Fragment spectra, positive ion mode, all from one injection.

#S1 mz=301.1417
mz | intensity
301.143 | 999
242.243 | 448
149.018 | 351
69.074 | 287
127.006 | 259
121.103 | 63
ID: Tentative composition C16H22NaO4+. Another ion of the same compound would help confirm this. tR 493 s.

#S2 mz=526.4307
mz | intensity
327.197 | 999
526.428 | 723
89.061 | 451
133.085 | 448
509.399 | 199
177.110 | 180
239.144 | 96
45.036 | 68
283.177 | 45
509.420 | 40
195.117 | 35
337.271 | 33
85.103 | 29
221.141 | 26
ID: Composition C27H60NO8+; not identified further. A better scan would help confirm this. tR 495 s.

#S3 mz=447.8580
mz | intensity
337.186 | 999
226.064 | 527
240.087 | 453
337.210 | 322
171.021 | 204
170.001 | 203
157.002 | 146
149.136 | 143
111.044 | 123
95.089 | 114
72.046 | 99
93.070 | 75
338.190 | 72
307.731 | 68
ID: Fragments with one fitting formula: 93.070 C7H9+, 72.046 C3H6NO+. No formula scored well. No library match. tR 503 s.

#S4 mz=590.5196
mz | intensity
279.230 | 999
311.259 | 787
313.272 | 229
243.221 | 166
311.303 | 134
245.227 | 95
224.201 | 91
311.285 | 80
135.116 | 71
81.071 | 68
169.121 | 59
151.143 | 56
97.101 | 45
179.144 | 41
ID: Fragments with one fitting formula: 81.071 C6H9+. Formula candidates: C37H68NO4+ (score 0.14, explains 82%). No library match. tR 504 s.

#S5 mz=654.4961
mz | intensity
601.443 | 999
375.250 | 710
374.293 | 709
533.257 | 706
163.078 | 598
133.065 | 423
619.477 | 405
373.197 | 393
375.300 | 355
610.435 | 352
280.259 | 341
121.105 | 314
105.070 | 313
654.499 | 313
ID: Fragments with one fitting formula: 105.070 C8H9+. No formula scored well. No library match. tR 505 s.

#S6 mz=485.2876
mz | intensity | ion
313.272 | 999 | C19H37O3+
71.084 | 139 | C5H11+
95.083 | 128 | 
239.238 | 110 | C16H31O+
109.097 | 71 | 
85.095 | 49 | 
123.117 | 25 | 
83.087 | 21 | 
81.068 | 20 | 
129.073 | 17 | 
97.058 | 15 | 
257.241 | 12 | 
257.257 | 12 | 
215.198 | 11 | 
ID: A weak lead: LPG 16:0, C22H45O9P, [M+H]+. tR 512 s.

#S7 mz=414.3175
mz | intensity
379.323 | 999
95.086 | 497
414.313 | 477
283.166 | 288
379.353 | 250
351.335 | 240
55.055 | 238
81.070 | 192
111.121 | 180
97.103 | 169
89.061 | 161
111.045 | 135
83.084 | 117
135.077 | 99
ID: Fragments with one fitting formula: 111.045 C6H7O2+, 97.103 C7H13+, 95.086 C7H11+, 89.061 C4H9O2+, 83.084 C6H11+, 55.055 C4H7+. No formula scored well. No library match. tR 513 s.

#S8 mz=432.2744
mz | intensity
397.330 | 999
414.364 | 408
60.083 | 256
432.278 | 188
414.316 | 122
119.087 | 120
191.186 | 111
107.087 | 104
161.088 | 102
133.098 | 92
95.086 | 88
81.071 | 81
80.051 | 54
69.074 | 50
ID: Fragments with one fitting formula: 107.087 C8H11+, 95.086 C7H11+, 81.071 C6H9+, 80.051 C5H6N+. No formula scored well. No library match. tR 513 s.

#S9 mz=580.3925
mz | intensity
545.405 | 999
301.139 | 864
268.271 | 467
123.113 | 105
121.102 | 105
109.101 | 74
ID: Tentative composition C33H55O8+. What was isolated is the M+1 isotope of that ion. tR 515 s.

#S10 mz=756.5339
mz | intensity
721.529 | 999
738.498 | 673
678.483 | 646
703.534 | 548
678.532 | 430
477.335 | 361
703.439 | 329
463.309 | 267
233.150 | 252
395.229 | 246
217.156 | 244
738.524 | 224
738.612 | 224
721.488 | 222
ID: Mass differences fit H2O to 738.524, C6H6 to 678.483. No formula scored well. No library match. tR 515 s.

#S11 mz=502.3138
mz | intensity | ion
313.274 | 999 | C19H37O3+
359.208 | 107 | 
309.246 | 106 | 
121.106 | 81 | 
467.323 | 76 | 
449.263 | 74 | C22H42O7P+
485.332 | 70 | 
449.356 | 60 | 
439.356 | 44 | 
123.115 | 39 | 
95.086 | 38 | 
317.234 | 38 | 
155.107 | 35 | 
71.088 | 30 | 
ID: A weak lead: LPG 16:0, C22H45O9P, [M+NH4]+. tR 515 s.

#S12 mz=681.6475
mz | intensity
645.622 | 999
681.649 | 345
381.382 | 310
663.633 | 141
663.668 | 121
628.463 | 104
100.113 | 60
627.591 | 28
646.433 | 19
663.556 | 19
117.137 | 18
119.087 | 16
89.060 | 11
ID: Mass differences fit H2O to 663.633. Fragments with one fitting formula: 100.113 C6H14N+. No formula scored well. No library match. tR 516 s.

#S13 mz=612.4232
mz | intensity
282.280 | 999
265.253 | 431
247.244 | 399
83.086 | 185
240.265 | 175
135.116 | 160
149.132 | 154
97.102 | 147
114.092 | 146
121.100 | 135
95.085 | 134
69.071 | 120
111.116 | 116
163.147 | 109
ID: Fragments with one fitting formula: 111.116 C8H15+, 97.102 C7H13+, 83.086 C6H11+, 69.071 C5H9+. Formula candidates: C30H63NO9P+ (score 0.13, explains 95%). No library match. tR 531 s.

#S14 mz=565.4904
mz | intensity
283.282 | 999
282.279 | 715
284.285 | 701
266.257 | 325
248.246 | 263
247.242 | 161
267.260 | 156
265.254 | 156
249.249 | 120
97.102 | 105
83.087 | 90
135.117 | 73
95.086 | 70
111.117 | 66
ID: Fragments with one fitting formula: 135.117 C10H15+, 111.117 C8H15+, 97.102 C7H13+, 95.086 C7H11+, 83.087 C6H11+. No formula scored well. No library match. tR 535 s.

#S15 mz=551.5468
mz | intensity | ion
270.280 | 999 | C17H36NO+
282.282 | 307 | C18H36NO+
265.252 | 83 | C18H33O+
247.242 | 71 | C18H31+
325.150 | 31 | 
83.086 | 30 | 
100.077 | 29 | 
121.102 | 28 | 
135.117 | 26 | 
114.092 | 25 | 
270.200 | 23 | 
69.071 | 23 | 
165.163 | 22 | 
97.100 | 21 | 
ID: Likely formula C35H70N2O2 ([M+H]+, ion C35H71N2O2+). tR 536 s.
Ranked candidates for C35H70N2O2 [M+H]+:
  0.45 N-[(heptadecanoylamino)methyl]heptadecanamide, CCCCCCCCCCCCCCCCC(=O)NCNC(=O)CCCCCCCCCCCCCCCC
  0.55 something else

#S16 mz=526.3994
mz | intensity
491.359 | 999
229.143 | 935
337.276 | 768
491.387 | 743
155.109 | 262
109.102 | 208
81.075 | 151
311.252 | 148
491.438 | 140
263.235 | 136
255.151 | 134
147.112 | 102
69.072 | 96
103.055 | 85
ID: Mass differences fit H2O + NH3 to 491.359. Fragments with one fitting formula: 147.112 C6H15N2O2+, 109.102 C8H13+. Formula candidates: C32H52N3O3+ (score 0.09, explains 71%). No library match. tR 538 s.

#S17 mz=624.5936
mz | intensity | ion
283.262 | 999 | C18H35O2+
325.307 | 617 | 
265.253 | 368 | C18H33O+
247.243 | 284 | C18H31+
282.276 | 228 | 
295.223 | 140 | 
343.275 | 134 | 
93.066 | 105 | 
123.116 | 100 | C9H15+
111.115 | 95 | 
95.084 | 88 | C7H11+
81.070 | 81 | C6H9+
295.230 | 62 | 
143.105 | 43 | C8H15O2+
ID: Likely formula C39H74O4 ([M+NH4]+, ion C39H78NO4+). tR 538 s.

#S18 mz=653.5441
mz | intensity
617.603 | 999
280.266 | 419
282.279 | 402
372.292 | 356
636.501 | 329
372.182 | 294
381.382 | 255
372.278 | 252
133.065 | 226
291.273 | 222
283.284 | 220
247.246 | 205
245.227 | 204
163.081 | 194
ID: No formula scored well. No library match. tR 538 s.

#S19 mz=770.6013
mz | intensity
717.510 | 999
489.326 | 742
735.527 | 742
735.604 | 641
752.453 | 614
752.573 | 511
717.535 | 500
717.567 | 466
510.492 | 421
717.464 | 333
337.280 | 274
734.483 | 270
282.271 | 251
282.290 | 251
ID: No formula scored well. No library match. tR 540 s.

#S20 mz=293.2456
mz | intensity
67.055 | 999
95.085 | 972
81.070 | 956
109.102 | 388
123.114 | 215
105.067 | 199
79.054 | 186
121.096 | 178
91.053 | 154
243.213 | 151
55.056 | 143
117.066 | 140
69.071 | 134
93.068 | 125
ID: Fragments with one fitting formula: 109.102 C8H13+, 69.071 C5H9+, 67.055 C5H7+, 55.056 C4H7+. Formula candidates: C19H33O2+ (score 0.37, explains 68%). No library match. tR 541 s.

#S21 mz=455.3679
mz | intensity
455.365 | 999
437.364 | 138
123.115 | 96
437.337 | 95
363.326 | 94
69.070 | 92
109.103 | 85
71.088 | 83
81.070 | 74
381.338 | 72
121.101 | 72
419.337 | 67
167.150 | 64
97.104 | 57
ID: Fragments with one fitting formula: 69.070 C5H9+. No formula scored well. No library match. tR 541 s.

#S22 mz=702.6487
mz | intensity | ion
666.601 | 999 | 
384.326 | 278 | 
667.602 | 238 | 
385.332 | 200 | 
401.352 | 181 | C26H45N2O+
402.354 | 166 | 
684.616 | 131 | 
386.341 | 81 | 
685.609 | 67 | 
667.506 | 44 | 
665.571 | 42 | 
403.373 | 40 | 
105.068 | 27 | 
685.645 | 26 | 
ID: Tentative composition C44H84N3O3+. Another ion of the same compound would help confirm this. tR 541 s.

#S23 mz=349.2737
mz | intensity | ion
349.274 | 999 | C22H37O3+ precursor
179.142 | 519 | C12H19O+
123.079 | 404 | 
109.065 | 172 | C7H9O+
293.209 | 172 | C18H29O3+
133.063 | 150 | C9H9O+
105.068 | 109 | 
108.049 | 98 | 
107.083 | 73 | 
107.047 | 67 | 
331.257 | 65 | 
69.073 | 59 | 
93.069 | 51 | C7H9+
117.070 | 51 | C9H9+
ID: Likely formula C22H36O3 ([M+H]+, ion C22H37O3+). A better scan would help confirm this. tR 545 s.
Ranked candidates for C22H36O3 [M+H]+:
  0.16 12,15-Epoxy-13,14-dimethyleicosa-10,12,14-trienoic acid, CCCCCc1oc(C=CCCCCCCCCC(=O)O)c(C)c1C
  0.84 something else

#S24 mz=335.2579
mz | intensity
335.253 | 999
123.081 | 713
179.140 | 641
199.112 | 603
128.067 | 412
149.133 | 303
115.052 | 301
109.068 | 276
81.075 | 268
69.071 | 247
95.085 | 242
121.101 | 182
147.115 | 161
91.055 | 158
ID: Fragments with one fitting formula: 91.055 C7H7+, 69.071 C5H9+. No formula scored well. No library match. tR 548 s.

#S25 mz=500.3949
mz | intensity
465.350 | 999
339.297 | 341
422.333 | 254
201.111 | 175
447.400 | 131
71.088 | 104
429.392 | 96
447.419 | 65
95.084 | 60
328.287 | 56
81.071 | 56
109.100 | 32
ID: Composition C28H54NO6+; not identified further. Another ion of the same compound would help confirm this. tR 549 s.

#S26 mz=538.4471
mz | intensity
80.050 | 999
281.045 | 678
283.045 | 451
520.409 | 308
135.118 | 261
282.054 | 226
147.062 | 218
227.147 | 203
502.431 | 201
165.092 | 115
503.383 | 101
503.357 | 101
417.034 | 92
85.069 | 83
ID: Fragments with one fitting formula: 135.118 C10H15+, 80.050 C5H6N+. No formula scored well. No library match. tR 551 s.

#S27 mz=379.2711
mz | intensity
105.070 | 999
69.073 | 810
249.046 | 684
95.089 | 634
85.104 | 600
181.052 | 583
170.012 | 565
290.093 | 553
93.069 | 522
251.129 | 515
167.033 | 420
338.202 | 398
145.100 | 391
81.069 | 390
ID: No formula scored well. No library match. tR 554 s.

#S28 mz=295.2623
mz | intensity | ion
95.084 | 999 | C7H11+
69.072 | 975 | 
81.071 | 692 | C6H9+
67.056 | 616 | C5H7+
83.085 | 569 | C6H11+
121.101 | 524 | C9H13+
133.101 | 464 | C10H13+
93.067 | 443 | 
79.056 | 424 | C6H7+
55.055 | 421 | C4H7+
91.054 | 420 | C7H7+
105.071 | 376 | C8H9+
107.081 | 362 | 
123.114 | 327 | 
ID: A weak lead: FA 18:1;O methyl ester, C19H36O3, [M+H-H2O]+. tR 564 s.

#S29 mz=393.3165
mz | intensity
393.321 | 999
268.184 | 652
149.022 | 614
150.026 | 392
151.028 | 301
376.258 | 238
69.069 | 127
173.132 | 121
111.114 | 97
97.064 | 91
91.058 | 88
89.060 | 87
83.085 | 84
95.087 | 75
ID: Fragments with one fitting formula: 95.087 C7H11+, 89.060 C4H9O2+, 83.085 C6H11+, 69.069 C5H9+. No formula scored well. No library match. tR 564 s.

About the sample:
Source given for the study: unidentified soil organisms
Instrument: TripleTOF 5600
Sample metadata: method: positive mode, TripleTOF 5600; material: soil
Dataset: Nitrogen deposition soil samples
MassIVE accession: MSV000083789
